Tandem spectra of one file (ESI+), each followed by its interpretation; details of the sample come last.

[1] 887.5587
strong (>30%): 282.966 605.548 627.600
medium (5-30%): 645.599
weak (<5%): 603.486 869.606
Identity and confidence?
Best ion formula, uncertain: C47H84O13P+. This scan alone may not settle the call. Retention 80.5 min.

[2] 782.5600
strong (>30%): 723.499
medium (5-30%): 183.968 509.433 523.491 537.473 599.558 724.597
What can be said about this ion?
Composition C42H82NNaO8P+; not identified further. This scan alone may not settle the call. Retention 80.1 min.

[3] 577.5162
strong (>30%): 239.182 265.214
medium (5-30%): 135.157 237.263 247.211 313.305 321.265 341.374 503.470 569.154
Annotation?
Best ion formula, uncertain: C37H69O4+. Retention 78.5 min.

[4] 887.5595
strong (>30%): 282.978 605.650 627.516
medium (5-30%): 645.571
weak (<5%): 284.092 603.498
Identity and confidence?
A weak lead: PI 38:4, C47H83O13P, [M+H]+. This scan alone may not settle the call. (p = 0.69). Retention 78.4 min.
Peaks:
m/z 627.516 C37H71O7+
m/z 603.498 C38H67O5+

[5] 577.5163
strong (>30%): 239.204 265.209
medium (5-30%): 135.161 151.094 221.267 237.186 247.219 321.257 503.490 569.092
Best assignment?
Composition C37H69O4+; not identified further. This scan alone may not settle the call. Some main peaks are unassigned, so the spectrum may be mixed. Retention 80.7 min.

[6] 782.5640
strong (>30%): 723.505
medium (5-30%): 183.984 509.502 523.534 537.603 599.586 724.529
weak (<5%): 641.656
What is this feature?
Composition C42H82NNaO8P+; not identified further. This scan alone may not settle the call. Some main peaks are unassigned, so the spectrum may be mixed. Retention 77.4 min.

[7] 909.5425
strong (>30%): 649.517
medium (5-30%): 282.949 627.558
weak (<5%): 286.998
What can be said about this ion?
Ion C49H82O13P+, likely [M+H]+ of C49H81O13P; structure open. Likely class: Glycerophospholipids. (p = 0.76). Retention 78.9 min.

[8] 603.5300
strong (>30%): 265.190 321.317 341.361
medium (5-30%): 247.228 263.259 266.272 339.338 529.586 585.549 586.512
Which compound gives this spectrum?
Composition C39H71O4+; not identified further. This scan alone may not settle the call. Retention 79.0 min.

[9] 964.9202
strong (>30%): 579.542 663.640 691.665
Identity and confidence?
Composition C61H122NO6+; not identified further. Retention 77.3 min.

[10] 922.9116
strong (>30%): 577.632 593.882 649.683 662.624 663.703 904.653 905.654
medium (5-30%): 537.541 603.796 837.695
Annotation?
Best ion formula, uncertain: C59H120NO5+. This scan alone may not settle the call. Retention 78.0 min.

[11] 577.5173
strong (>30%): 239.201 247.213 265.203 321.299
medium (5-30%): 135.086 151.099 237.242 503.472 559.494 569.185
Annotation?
Composition C37H69O4+; not identified further. This scan alone may not settle the call. Retention 79.6 min.

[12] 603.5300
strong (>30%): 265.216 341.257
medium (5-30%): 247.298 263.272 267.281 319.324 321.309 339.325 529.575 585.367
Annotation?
Best ion formula, uncertain: C39H71O4+. This scan alone may not settle the call. Retention 80.0 min.

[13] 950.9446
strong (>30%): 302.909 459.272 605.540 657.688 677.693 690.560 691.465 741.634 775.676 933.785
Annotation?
Best ion formula, uncertain: C61H124NO5+. This scan alone may not settle the call. Some main peaks are unassigned, so the spectrum may be mixed. Retention 79.0 min.

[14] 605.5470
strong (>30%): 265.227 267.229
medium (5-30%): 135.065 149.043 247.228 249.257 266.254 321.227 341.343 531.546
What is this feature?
Best ion formula, uncertain: C39H73O4+. This scan alone may not settle the call. Retention 77.6 min.

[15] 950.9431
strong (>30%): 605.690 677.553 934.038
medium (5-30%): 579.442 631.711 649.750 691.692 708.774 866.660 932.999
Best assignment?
Best ion formula, uncertain: C61H124NO5+. Retention 80.0 min.

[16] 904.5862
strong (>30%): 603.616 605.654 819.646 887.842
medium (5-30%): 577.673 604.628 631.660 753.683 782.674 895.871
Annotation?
Best ion formula, uncertain: C47H87NO13P+. Retention 80.1 min.

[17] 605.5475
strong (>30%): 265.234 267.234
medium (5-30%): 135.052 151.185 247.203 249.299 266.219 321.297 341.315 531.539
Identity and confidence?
Best ion formula, uncertain: C39H73O4+. This scan alone may not settle the call. Retention 79.8 min.

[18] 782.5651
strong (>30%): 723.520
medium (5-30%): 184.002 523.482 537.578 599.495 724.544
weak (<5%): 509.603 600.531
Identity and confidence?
Composition C42H82NNaO8P+; not identified further. This scan alone may not settle the call. Retention 78.8 min.

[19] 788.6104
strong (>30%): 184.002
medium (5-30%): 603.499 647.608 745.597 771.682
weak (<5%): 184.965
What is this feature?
Best ion formula, uncertain: C44H87NO8P+. Retention 77.7 min.

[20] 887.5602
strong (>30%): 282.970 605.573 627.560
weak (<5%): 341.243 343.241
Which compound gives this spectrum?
Ion C45H85NaO13P+, likely [M+Na]+ of C45H85O13P; structure open. Likely class: Glycerophospholipids. This scan alone may not settle the call. (p = 0.84). Retention 79.4 min.
Peaks:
m/z 343.241 C26H31+

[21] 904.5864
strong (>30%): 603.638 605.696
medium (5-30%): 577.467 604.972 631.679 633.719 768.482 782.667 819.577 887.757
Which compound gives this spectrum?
Best ion formula, uncertain: C47H87NO13P+. Some main peaks are unassigned, so the spectrum may be mixed. Retention 79.0 min.

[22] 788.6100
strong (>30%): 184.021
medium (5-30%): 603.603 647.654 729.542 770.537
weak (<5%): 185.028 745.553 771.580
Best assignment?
Best ion formula, uncertain: C44H87NO8P+. This scan alone may not settle the call. Retention 79.8 min.

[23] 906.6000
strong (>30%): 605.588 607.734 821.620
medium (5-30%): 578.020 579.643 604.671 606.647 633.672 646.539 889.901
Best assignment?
Best ion formula, uncertain: C47H89NO13P+. Another ion of the same compound would help confirm this. Retention 78.4 min.

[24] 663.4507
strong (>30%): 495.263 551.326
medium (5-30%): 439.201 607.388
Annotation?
[M+H]+ of C42H63O4P; probably Tris(2,4-di-tert-butylphenyl)phosphate, CC(C)(C)c1ccc(OP(=O)(Oc2ccc(C(C)(C)C)cc2C(C)(C)C)Oc2ccc(C(C)(C)C)cc2C(C)(C)C)c(C(C)(C)C)c1 or a near isomer. Likely class: Organic phosphoric acids and derivatives. (p = 0.75). Retention 79.9 min.
Candidates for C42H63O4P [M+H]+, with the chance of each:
Tris(2,4-di-tert-butylphenyl)phosphate, CC(C)(C)c1ccc(OP(=O)(Oc2ccc(C(C)(C)C)cc2C(C)(C)C)Oc2ccc(C(C)(C)C)cc2C(C)(C)C)c(C(C)(C)C)c1 (43%)
tris(3,5-ditert-butylphenyl) phosphate, CC(C)(C)c1cc(OP(=O)(Oc2cc(C(C)(C)C)cc(C(C)(C)C)c2)Oc2cc(C(C)(C)C)cc(C(C)(C)C)c2)cc(C(C)(C)C)c1 (4%)
none of these (53%)
Peaks:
m/z 607.388 C38H56O4P+ loss of C4H8
m/z 551.326 C34H48O4P+ loss of C8H16
m/z 495.263 C30H40O4P+ loss of C12H24
m/z 439.201 C26H32O4P+

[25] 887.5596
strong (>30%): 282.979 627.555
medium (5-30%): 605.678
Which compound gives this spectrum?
A weak lead: PI 36:1, C45H85O13P, [M+Na]+. This scan alone may not settle the call. (p = 0.66). Retention 77.3 min.
Peaks:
m/z 627.555 C38H75O6+

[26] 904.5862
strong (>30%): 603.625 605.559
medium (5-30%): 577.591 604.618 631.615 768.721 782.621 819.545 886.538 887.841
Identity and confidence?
A weak lead: PI 38:4, C47H83O13P, [M+NH4]+. (p = 0.58). Retention 78.0 min.
Peaks:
m/z 605.559 C36H78O4P+
m/z 577.591 C39H77O2+

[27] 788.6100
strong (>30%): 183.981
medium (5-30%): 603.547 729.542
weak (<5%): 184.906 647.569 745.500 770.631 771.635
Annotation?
Best ion formula, uncertain: C44H87NO8P+. This scan alone may not settle the call. Some main peaks are unassigned, so the spectrum may be mixed. Retention 78.7 min.

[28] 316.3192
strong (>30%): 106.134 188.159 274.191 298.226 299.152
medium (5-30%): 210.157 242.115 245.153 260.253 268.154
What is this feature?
Best ion formula, uncertain: C19H42NO2+. Retention 80.2 min.

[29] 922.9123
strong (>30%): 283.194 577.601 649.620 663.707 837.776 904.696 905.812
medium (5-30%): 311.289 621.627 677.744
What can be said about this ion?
Best ion formula, uncertain: C59H120NO5+. This scan alone may not settle the call. Some main peaks are unassigned, so the spectrum may be mixed. Retention 77.0 min.

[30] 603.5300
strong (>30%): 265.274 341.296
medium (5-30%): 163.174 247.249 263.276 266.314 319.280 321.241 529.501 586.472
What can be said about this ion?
Composition C39H71O4+; not identified further. This scan alone may not settle the call. Some main peaks are unassigned, so the spectrum may be mixed. Retention 77.9 min.

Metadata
Organism or sample type: Homo sapiens
Instrument: LTQ Orbitrap Velos
Preparation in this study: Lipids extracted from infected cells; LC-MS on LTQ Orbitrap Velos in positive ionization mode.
Run details: strain: 2B4; time: 0 h post-infection; treatment: icSARS-CoV infection; method: lipidomics, positive ionization, LTQ Orbitrap Velos; dose: MOI 5; material: cells
Title: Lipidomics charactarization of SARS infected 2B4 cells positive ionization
